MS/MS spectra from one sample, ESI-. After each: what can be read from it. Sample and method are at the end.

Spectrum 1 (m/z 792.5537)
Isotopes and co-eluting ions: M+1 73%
strong (>30%): 303.233 [C20H31O2-] 309.281
medium (5-30%): 256.008
Result: A weak lead: PE 40:5, C45H80NO8P, [M-H]-. RT = 820 s CE 30.

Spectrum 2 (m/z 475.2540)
strong (>30%): 59.014 [C2H3O2-]
medium (5-30%): 55.712 244.977
Result: Ion formula C23H39O10-; adduct and structure open. A better scan would help confirm this. The spectrum may be mixed. RT = 815 s CE 30.

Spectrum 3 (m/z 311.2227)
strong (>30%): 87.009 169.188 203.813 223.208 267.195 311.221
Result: Best ion formula, uncertain: C18H31O4-. A better scan would help confirm this. The spectrum may be mixed. RT = 817 s CE 30.

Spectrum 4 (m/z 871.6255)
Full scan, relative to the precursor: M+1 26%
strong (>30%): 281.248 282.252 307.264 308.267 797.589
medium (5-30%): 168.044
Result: A weak lead: PC 38:3, C46H86NO8P, [M+CH3COO]-. What was isolated is the M+1 isotope of that ion. RT = 816 s CE 30.

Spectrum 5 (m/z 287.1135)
strong (>30%): 59.014 [C2H3O2-]
medium (5-30%): 87.009 [C3H3O3-] 203.973 227.974 287.114 [C13H19O7- (precursor)]
weak (<5%): 99.045 [C5H7O2-] 107.050 [C7H7O-]
Result: Best ion formula, uncertain: C13H19O7-. The spectrum may be mixed. RT = 821 s CE 30.

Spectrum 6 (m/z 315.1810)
strong (>30%): 59.014 [C2H3O2-] 315.183 [C16H27O6- (precursor)]
medium (5-30%): 59.053 62.950 87.009 [C3H3O3-] 97.066 [C6H9O-] 175.850 211.904 255.233
Result: Ion formula C16H27O6-; adduct and structure open. A better scan would help confirm this. The spectrum may be mixed. RT = 818 s CE 30.

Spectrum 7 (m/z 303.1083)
strong (>30%): 59.014 [C2H3O2-] 87.008 [C3H3O3-] 303.108 [C13H19O8- (precursor)]
Result: Best ion formula, uncertain: C13H19O8-. The spectrum may be mixed. RT = 819 s CE 30.

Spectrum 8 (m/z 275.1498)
strong (>30%): 59.014 [C2H3O2-] 63.992 77.029 99.045 [C5H7O2-] 275.150 [C13H23O6- (precursor)]
Result: Best ion formula, uncertain: C13H23O6-. The spectrum may be mixed. RT = 821 s CE 30.

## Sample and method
Organism or sample type: Caenorhabditis elegans
Mass spectrometer: Thermo Orbitrap ID-X Tribrid
Study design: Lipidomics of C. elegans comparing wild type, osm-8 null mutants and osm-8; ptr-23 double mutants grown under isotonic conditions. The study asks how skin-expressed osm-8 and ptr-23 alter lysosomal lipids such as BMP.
Time: day 1 adult
Material: whole worms (day 1 adults)
Medium: NGM plates with OP50, 51 mM NaCl
Genotype: wild type
Method: negative mode lipidomics, C18
Data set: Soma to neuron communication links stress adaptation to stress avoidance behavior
